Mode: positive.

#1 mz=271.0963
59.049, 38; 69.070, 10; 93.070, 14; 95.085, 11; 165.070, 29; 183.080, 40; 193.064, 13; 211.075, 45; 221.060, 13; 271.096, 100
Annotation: Tentatively COc1cc(C=Cc2ccc(O)c(C=O)c2)ccc1O or a related isomer (C16H14O4, [M+H]+). Class: Stilbenes. Eluted at 288 s.
Possible structures for C16H14O4 [M+H]+ (probability): COc1cc(C=Cc2ccc(O)c(C=O)c2)ccc1O 0.12 | COc1cc(C=Cc2ccc(O)cc2)cc(C=O)c1O (in silico) 0.05 | other 0.83
Annotated peaks: 271.096 C16H15O4+ (precursor) | 221.060 C15H9O2+ (loss of CH6O2) | 211.075 C14H11O2+ (loss of C2H4O2) | 193.064 C14H9O+ (loss of C2H6O3) | 183.080 C13H11O+ (loss of C3H4O3) | 165.070 C13H9+ | 93.070 C7H9+ | 69.070 C5H9+ | 59.049 C3H7O+

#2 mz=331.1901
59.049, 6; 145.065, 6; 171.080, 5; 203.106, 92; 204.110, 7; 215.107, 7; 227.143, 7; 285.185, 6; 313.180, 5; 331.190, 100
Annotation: Tentatively 15-Hydroxy-7-oxodehydroabietic acid, CC(C)(O)c1ccc2c(c1)C(=O)CC1C(C)(C(=O)O)CCCC21C or a related isomer (C20H26O4, [M+H]+). Eluted at 289 s.
Possible structures for C20H26O4 [M+H]+ (probability): 15-Hydroxy-7-oxodehydroabietic acid, CC(C)(O)c1ccc2c(c1)C(=O)CC1C(C)(C(=O)O)CCCC21C 0.39 | other 0.61
Annotated peaks: 331.190 C20H27O4+ (precursor) | 313.180 C20H25O3+ (loss of H2O) | 285.185 C19H25O2+ (loss of CH2O2) | 227.143 C16H19O+ | 215.107 C14H15O2+ | 203.106 C13H15O2+ | 171.080 C12H11O+ | 145.065 C10H9O+ | 59.049 C3H7O+

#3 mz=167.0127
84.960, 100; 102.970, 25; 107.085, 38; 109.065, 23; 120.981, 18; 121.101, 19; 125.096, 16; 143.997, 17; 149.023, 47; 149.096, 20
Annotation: Likely inorganic or metal-containing ion. A better scan would help confirm this. Eluted at 292 s.

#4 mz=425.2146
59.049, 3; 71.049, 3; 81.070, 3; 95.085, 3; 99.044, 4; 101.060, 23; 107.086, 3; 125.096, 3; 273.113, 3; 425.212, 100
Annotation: Tentative composition C20H34NaO8+. Another ion of the same compound would help confirm this. Eluted at 295 s.
Annotated peaks: 425.212 C20H34NaO8+ (precursor) | 125.096 C8H13O+ | 107.086 C8H11+ | 101.060 C5H9O2+ | 99.044 C5H7O2+ | 95.085 C7H11+ | 81.070 C6H9+ | 71.049 C4H7O+ | 59.049 C3H7O+

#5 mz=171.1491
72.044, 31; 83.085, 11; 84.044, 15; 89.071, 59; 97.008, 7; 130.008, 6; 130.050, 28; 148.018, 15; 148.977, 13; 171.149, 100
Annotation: Ion C9H19N2O+, likely [M+H]+ of C9H18N2O; structure open. Eluted at 296 s.
Possible structures for C9H18N2O [M+H]+ (probability): 3-Cyclohexyl-1,1-dimethylurea, CN(C)C(=O)NC1CCCCC1 0.14 | other 0.86
Annotated peaks: 171.149 C9H19N2O+ (precursor) | 89.071 C3H9N2O+ (loss of C6H10) | 84.044 C4H6NO+ (loss of C5H13N) | 83.085 C6H11+ (loss of C3H8N2O) | 72.044 C3H6NO+ (loss of C6H13N)

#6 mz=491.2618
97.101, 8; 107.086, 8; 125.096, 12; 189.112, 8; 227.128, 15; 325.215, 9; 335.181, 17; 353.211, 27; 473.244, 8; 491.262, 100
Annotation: Ion C25H40NaO8+, likely [M+Na]+ of C25H40O8; structure open. Eluted at 297 s.
Annotated peaks: 491.262 C25H40NaO8+ (precursor) | 353.211 C23H29O3+ | 325.215 C22H29O2+ | 227.128 C12H19O4+ | 189.112 C9H17O4+ | 125.096 C8H13O+ | 107.086 C8H11+ | 97.101 C7H13+

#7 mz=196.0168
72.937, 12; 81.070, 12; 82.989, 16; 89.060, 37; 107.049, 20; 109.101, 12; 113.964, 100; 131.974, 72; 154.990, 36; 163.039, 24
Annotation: Likely iron adduct ion: FeC6H10N3O+. Eluted at 298 s.

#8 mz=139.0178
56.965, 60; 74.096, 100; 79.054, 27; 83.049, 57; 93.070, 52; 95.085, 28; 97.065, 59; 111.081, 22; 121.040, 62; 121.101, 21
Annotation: No confident formula. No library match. Eluted at 298 s.

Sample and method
Source given for the study: built environment
Acquired on: Q Exactive
Study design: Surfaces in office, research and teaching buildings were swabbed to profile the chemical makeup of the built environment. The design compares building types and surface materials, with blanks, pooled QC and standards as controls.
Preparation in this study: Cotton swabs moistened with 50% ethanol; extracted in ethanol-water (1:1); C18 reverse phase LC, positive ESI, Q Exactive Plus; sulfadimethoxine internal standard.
Sample: surface location: couch_Rarmrest; material: wood surface swab; setting: research building; extract: 50% ethanol; method: C18 positive ESI Q Exactive Plus
Study: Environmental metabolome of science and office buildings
